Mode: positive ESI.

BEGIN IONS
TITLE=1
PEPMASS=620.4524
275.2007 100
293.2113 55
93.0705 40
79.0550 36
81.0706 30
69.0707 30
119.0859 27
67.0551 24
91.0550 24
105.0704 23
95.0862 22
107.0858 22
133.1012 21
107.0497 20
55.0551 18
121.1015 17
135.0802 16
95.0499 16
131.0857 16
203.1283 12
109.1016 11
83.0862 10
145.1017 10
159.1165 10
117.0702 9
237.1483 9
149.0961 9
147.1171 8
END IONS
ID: Ion formula probably C36H62NO7+. CE 27.5.
Peak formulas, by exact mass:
- m/z 293.2113 C18H29O3+
- m/z 275.2007 C18H27O2+
- m/z 203.1283 C10H19O4+
- m/z 159.1165 C12H15+
- m/z 149.0961 C10H13O+
- m/z 147.1171 C11H15+
- m/z 145.1017 C11H13+
- m/z 135.0802 C9H11O+
- m/z 133.1012 C10H13+
- m/z 131.0857 C10H11+
- m/z 121.1015 C9H13+
- m/z 119.0859 C9H11+
- m/z 117.0702 C9H9+
- m/z 109.1016 C8H13+
- m/z 107.0858 C8H11+
- m/z 107.0497 C7H7O+
- m/z 105.0704 C8H9+
- m/z 95.0862 C7H11+
- m/z 95.0499 C6H7O+
- m/z 93.0705 C7H9+
- m/z 91.0550 C7H7+
- m/z 83.0862 C6H11+
- m/z 81.0706 C6H9+
- m/z 79.0550 C6H7+
- m/z 69.0707 C5H9+
- m/z 67.0551 C5H7+
- m/z 55.0551 C4H7+

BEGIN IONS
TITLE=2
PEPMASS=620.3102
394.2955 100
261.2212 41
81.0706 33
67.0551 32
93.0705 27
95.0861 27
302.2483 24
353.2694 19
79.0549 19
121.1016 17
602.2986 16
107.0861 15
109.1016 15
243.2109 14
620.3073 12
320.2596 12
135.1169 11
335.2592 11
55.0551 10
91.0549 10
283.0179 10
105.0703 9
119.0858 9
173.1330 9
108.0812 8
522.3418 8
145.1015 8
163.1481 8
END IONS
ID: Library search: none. No confident formula. Low-mass fragments fit 173.1330 C13H17+, 145.1015 C11H13+, 135.1169 C10H15+, 121.1016 C9H13+, 119.0858 C9H11+, 109.1016 C8H13+, 108.0812 C7H10N+, 107.0861 C8H11+, 105.0703 C8H9+, 95.0861 C7H11+, 93.0705 C7H9+, 91.0549 C7H7+, 81.0706 C6H9+, 79.0549 C6H7+. CE 27.5.

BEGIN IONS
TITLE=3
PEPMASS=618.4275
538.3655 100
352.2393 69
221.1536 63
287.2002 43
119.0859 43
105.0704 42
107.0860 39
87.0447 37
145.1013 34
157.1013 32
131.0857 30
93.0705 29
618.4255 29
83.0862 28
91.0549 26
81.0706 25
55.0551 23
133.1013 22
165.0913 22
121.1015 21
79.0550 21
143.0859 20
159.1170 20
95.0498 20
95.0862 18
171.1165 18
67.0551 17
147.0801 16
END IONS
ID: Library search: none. No confident formula. Low-mass fragments fit 159.1170 C12H15+, 157.1013 C12H13+, 145.1013 C11H13+, 143.0859 C11H11+, 133.1013 C10H13+, 131.0857 C10H11+, 121.1015 C9H13+, 119.0859 C9H11+, 107.0860 C8H11+, 105.0704 C8H9+, 95.0862 C7H11+, 95.0498 C6H7O+, 93.0705 C7H9+, 91.0549 C7H7+, 87.0447 C4H7O2+, 83.0862 C6H11+, 81.0706 C6H9+, 79.0550 C6H7+. CE 27.5.

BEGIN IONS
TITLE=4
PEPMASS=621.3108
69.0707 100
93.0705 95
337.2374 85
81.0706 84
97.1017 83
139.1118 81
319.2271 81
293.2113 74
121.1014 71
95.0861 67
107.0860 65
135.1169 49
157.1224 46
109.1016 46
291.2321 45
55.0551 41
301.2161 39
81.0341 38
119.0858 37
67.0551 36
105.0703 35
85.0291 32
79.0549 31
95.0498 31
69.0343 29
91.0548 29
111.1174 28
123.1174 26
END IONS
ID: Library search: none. No confident formula. Low-mass fragments fit 157.1224 C9H17O2+, 139.1118 C9H15O+, 135.1169 C10H15+, 123.1174 C9H15+, 121.1014 C9H13+, 119.0858 C9H11+, 111.1174 C8H15+, 109.1016 C8H13+, 107.0860 C8H11+, 105.0703 C8H9+, 97.1017 C7H13+, 95.0861 C7H11+, 95.0498 C6H7O+, 93.0705 C7H9+, 91.0548 C7H7+, 85.0291 C4H5O2+, 81.0706 C6H9+, 81.0341 C5H5O+, 79.0549 C6H7+. CE 27.5.

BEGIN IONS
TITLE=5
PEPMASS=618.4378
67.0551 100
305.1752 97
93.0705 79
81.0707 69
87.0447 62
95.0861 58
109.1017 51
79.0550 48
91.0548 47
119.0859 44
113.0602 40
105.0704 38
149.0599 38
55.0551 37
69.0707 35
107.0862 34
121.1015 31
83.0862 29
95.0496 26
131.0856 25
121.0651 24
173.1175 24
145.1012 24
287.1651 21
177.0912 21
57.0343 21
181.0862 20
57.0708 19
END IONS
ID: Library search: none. No confident formula. Low-mass fragments fit 173.1175 C9H17O3+, 145.1012 C11H13+, 131.0856 C10H11+, 121.1015 C9H13+, 121.0651 C8H9O+, 119.0859 C9H11+, 113.0602 C6H9O2+, 109.1017 C8H13+, 107.0862 C8H11+, 105.0704 C8H9+, 95.0861 C7H11+, 95.0496 C6H7O+, 93.0705 C7H9+, 91.0548 C7H7+, 87.0447 C4H7O2+, 83.0862 C6H11+, 81.0707 C6H9+, 79.0550 C6H7+. CE 27.5.

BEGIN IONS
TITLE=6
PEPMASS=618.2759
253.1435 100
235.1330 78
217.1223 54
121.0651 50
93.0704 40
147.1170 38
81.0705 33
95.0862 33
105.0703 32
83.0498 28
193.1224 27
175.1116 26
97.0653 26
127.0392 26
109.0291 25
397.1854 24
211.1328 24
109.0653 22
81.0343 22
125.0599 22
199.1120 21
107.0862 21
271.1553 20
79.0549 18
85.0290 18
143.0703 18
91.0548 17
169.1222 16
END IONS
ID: Ion formula probably C28H44NO14+. CE 27.5.
Peak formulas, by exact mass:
- m/z 271.1553 C14H23O5+
- m/z 253.1435 C14H21O4+
- m/z 235.1330 C14H19O3+
- m/z 217.1223 C14H17O2+
- m/z 211.1328 C12H19O3+
- m/z 199.1120 C14H15O+
- m/z 193.1224 C12H17O2+
- m/z 175.1116 C12H15O+
- m/z 169.1222 C10H17O2+
- m/z 147.1170 C11H15+
- m/z 143.0703 C7H11O3+
- m/z 127.0392 C6H7O3+
- m/z 125.0599 C7H9O2+
- m/z 121.0651 C8H9O+
- m/z 109.0653 C7H9O+
- m/z 109.0291 C6H5O2+
- m/z 107.0862 C8H11+
- m/z 105.0703 C8H9+
- m/z 97.0653 C6H9O+
- m/z 95.0862 C7H11+
- m/z 93.0704 C7H9+
- m/z 91.0548 C7H7+
- m/z 85.0290 C4H5O2+
- m/z 83.0498 C5H7O+
- m/z 81.0705 C6H9+
- m/z 81.0343 C5H5O+
- m/z 79.0549 C6H7+

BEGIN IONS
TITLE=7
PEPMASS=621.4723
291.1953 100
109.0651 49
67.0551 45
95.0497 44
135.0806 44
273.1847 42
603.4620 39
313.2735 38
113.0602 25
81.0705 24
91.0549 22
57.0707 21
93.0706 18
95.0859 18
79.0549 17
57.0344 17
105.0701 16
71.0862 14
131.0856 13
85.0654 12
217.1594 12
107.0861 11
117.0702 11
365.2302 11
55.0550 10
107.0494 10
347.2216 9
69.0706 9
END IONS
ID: Composition C37H65O7+; not identified further. CE 27.5.
Peak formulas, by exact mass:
- m/z 217.1594 C15H21O+
- m/z 135.0806 C9H11O+
- m/z 131.0856 C10H11+
- m/z 117.0702 C9H9+
- m/z 113.0602 C6H9O2+
- m/z 109.0651 C7H9O+
- m/z 107.0861 C8H11+
- m/z 107.0494 C7H7O+
- m/z 105.0701 C8H9+
- m/z 95.0859 C7H11+
- m/z 95.0497 C6H7O+
- m/z 93.0706 C7H9+
- m/z 91.0549 C7H7+
- m/z 85.0654 C5H9O+
- m/z 81.0705 C6H9+
- m/z 79.0549 C6H7+
- m/z 71.0862 C5H11+
- m/z 69.0706 C5H9+
- m/z 67.0551 C5H7+
- m/z 57.0707 C4H9+
- m/z 57.0344 C3H5O+
- m/z 55.0550 C4H7+

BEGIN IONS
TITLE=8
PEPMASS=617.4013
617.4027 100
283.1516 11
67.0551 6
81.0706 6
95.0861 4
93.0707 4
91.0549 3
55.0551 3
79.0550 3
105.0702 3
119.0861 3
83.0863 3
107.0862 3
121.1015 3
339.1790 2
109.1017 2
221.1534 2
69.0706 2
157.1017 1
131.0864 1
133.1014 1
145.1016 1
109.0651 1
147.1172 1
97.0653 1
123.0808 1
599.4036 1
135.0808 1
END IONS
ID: C34H58NaO8+; most likely C34H58O8 as [M+Na]+. No structure assigned. CE 27.5.
Peak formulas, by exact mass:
- m/z 617.4027 C34H58NaO8+ (precursor)
- m/z 339.1790 C16H28NaO6+
- m/z 283.1516 C13H24NaO5+
- m/z 157.1017 C12H13+
- m/z 147.1172 C11H15+
- m/z 145.1016 C11H13+
- m/z 135.0808 C9H11O+
- m/z 133.1014 C10H13+
- m/z 131.0864 C10H11+
- m/z 123.0808 C8H11O+
- m/z 121.1015 C9H13+
- m/z 119.0861 C9H11+
- m/z 109.1017 C8H13+
- m/z 109.0651 C7H9O+
- m/z 107.0862 C8H11+
- m/z 105.0702 C8H9+
- m/z 97.0653 C6H9O+
- m/z 95.0861 C7H11+
- m/z 93.0707 C7H9+
- m/z 91.0549 C7H7+
- m/z 83.0863 C6H11+
- m/z 81.0706 C6H9+
- m/z 79.0550 C6H7+
- m/z 69.0706 C5H9+
- m/z 67.0551 C5H7+
- m/z 55.0551 C4H7+

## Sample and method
Species named by the depositors: Canna indica
MS platform: Q Exactive
Study: Reference metabolome of Canna indica, several tissues, redundant spectra removed
